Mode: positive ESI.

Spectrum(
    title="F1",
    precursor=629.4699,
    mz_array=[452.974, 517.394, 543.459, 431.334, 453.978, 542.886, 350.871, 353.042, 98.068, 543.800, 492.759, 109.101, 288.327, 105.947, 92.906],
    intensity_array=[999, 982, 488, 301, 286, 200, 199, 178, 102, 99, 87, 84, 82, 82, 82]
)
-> The ion is C34H65N2O8+. Another ion of the same compound would help confirm this. Observed at 33.3 min.

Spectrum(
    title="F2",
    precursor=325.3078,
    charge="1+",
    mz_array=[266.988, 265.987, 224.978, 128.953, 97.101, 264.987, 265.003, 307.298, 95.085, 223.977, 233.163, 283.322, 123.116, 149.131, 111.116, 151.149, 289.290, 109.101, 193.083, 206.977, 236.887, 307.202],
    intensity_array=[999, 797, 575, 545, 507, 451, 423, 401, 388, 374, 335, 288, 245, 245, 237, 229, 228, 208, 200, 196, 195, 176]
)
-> The ion is C21H41O2+. A better scan would help confirm this. Observed at 32.8 min.

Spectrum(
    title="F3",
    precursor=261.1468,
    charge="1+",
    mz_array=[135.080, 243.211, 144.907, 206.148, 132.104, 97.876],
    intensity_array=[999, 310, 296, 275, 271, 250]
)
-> Tentative composition C16H21O3+. Observed at 32.6 min.

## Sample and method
Organism or sample type: Homo sapiens
MS platform: LTQ Orbitrap Velos
Method: lipidomics, positive mode
Time: 24 hours
Material: Calu-3 2B4 cells
Treatment: mock infection
Project: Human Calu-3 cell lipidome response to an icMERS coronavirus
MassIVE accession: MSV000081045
